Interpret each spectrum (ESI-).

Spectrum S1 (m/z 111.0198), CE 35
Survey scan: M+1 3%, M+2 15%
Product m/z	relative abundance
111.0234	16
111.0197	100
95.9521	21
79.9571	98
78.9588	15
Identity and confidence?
Likely inorganic or metal-containing ion. Retention 9.4 min.

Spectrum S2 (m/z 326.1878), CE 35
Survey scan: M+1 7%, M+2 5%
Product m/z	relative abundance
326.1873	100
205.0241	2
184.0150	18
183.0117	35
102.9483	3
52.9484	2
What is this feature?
Likely formula C18H30O3S ([M-H]-, ion C18H29O3S-). Likely class: Benzene and substituted derivatives. The selected precursor is its M+1 isotope peak. Retention 9.4 min.

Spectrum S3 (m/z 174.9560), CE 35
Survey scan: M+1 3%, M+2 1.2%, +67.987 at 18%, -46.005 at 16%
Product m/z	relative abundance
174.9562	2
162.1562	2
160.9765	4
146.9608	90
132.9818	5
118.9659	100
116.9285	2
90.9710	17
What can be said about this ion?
Reads as calcium adduct ion (CaC3H3O6-). Retention 9.4 min.

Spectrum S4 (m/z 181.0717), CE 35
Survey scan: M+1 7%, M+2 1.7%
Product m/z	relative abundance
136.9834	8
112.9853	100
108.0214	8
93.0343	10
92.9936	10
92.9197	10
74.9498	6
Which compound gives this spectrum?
Best ion formula, uncertain: C6H13O6-. A better scan would help confirm this. Some main peaks are unassigned, so the spectrum may be mixed. Retention 9.4 min.

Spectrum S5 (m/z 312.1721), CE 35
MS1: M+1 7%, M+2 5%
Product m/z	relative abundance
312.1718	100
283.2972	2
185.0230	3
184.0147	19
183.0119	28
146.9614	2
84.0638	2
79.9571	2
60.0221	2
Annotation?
Likely formula C17H28O3S ([M-H]-, ion C17H27O3S-). Likely class: Benzene and substituted derivatives. The selected precursor is its M+1 isotope peak. Retention 9.5 min.

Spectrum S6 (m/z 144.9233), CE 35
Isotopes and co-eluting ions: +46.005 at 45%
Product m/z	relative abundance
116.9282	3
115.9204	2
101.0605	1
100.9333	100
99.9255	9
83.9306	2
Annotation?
Likely inorganic or metal-containing ion. Retention 9.5 min.

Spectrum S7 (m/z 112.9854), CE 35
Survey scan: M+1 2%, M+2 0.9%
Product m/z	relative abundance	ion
92.0730	2
84.9904	6	CF3O-
82.0852	3
68.9954	100	CF3-
Best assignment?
Tentatively Trifluoroacetic acid, O=C(O)C(F)(F)F (C2HF3O2, [M-H]-). Retention 9.5 min.
Candidates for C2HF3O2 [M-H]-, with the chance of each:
  Trifluoroacetic acid, O=C(O)C(F)(F)F, p=0.53
  other, p=0.47

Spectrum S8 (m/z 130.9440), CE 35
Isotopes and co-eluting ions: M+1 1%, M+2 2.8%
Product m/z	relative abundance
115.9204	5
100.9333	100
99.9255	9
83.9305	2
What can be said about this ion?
Likely inorganic or metal-containing ion. Retention 9.5 min.

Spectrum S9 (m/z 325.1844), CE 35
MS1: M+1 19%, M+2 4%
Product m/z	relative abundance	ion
325.1840	100	precursor
239.0747	1
225.0590	1
198.0354	1
197.0272	2	C9H9O3S-
184.0197	6	C8H8O3S-•
183.0118	45	C8H7O3S-
170.0040	1
119.0501	1
85.0291	1
79.9571	1
Identity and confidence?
[M-H]- of C18H30O3S; a weak lead is 4-dodecan-6-ylbenzenesulfonic acid, CCCCCCC(CCCCC)c1ccc(S(=O)(=O)O)cc1 or something close to it. Retention 9.5 min.
Candidates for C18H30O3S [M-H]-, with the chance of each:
  4-dodecan-3-ylbenzenesulfonic acid, CCCCCCCCCC(CC)c1ccc(S(=O)(=O)O)cc1, p=0.30
  4-dodecan-2-ylbenzenesulfonic acid, CCCCCCCCCCC(C)c1ccc(S(=O)(=O)O)cc1, p=0.09
  4-dodecan-6-ylbenzenesulfonic acid, CCCCCCC(CCCCC)c1ccc(S(=O)(=O)O)cc1, p=0.03
  4-(4,6,8-trimethylnonan-3-yl)benzenesulfonic acid, CCC(c1ccc(S(=O)(=O)O)cc1)C(C)CC(C)CC(C)C, p=0.03
  other, p=0.55

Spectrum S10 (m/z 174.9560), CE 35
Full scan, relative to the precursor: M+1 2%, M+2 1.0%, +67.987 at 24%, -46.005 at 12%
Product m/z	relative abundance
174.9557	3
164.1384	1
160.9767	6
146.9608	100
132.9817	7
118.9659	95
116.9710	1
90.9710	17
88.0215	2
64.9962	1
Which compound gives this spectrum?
Reads as calcium adduct ion (CaC3H3O6-). Retention 9.5 min.

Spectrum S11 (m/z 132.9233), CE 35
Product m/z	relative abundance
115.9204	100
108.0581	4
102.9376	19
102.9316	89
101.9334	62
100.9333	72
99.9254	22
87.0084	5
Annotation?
Likely inorganic or metal-containing ion. Retention 9.5 min.

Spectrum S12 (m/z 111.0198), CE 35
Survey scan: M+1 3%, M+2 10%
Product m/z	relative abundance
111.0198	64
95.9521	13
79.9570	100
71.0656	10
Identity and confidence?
Likely inorganic or metal-containing ion. A better scan would help confirm this. Retention 9.5 min.

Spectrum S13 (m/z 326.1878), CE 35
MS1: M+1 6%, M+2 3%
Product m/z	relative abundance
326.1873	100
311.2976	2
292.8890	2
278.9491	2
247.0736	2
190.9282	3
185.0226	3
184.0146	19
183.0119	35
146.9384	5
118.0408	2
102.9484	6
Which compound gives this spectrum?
[M-H]- of C18H30O3S; a weak lead is 4-dodecan-6-ylbenzenesulfonic acid, CCCCCCC(CCCCC)c1ccc(S(=O)(=O)O)cc1 or something close to it. Likely class: Benzene and substituted derivatives. The selected precursor is its M+1 isotope peak. Retention 9.5 min.

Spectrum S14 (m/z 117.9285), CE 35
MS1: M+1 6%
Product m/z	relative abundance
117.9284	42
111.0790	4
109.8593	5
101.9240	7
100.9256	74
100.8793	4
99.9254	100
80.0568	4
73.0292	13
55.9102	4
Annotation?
Likely inorganic or metal-containing ion. Retention 9.5 min.

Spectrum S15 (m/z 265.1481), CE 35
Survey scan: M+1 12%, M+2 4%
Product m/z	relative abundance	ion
265.1477	49	precursor
96.9598	100	HO4S-
79.9571	3
Identity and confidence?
Likely Dodecyl sulfate, CCCCCCCCCCCCOS(=O)(=O)O or a close isomer (C12H26O4S, [M-H]-). Likely class: Organic sulfuric acids and derivatives. Retention 9.5 min.
Candidates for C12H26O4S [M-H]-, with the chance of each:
  Dodecyl sulfate, CCCCCCCCCCCCOS(=O)(=O)O, p=0.71
  other, p=0.29

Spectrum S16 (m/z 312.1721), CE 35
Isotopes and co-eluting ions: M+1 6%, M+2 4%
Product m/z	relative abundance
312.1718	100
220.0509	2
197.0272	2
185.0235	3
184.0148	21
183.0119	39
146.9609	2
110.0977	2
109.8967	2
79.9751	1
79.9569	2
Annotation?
Likely formula C17H28O3S ([M-H]-, ion C17H27O3S-). Likely class: Benzene and substituted derivatives. The selected precursor is its M+1 isotope peak. Retention 9.5 min.

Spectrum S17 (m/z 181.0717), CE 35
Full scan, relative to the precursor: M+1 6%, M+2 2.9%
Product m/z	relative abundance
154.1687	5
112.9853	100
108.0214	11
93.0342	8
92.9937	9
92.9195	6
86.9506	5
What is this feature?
Best ion formula, uncertain: C6H13O6-. A better scan would help confirm this. Some main peaks are unassigned, so the spectrum may be mixed. Retention 9.5 min.

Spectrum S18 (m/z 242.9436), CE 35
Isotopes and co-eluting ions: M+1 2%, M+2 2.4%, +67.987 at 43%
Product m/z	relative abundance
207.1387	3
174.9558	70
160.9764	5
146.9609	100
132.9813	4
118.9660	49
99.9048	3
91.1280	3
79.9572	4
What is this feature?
Likely inorganic or metal-containing ion. Retention 9.5 min.

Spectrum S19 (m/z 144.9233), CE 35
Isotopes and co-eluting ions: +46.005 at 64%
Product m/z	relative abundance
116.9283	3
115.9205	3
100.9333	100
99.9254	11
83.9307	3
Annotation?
Likely inorganic or metal-containing ion. Retention 9.5 min.

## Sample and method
Species: Homo sapiens
MS platform: Thermo Fusion Tribrid Orbitrap
Preparation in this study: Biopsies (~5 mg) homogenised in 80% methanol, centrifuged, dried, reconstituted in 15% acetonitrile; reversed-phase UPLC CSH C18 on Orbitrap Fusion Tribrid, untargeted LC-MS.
Clinical group: ulcerative colitis
Material: colon biopsy
Treatment: before FMT-AID
Sample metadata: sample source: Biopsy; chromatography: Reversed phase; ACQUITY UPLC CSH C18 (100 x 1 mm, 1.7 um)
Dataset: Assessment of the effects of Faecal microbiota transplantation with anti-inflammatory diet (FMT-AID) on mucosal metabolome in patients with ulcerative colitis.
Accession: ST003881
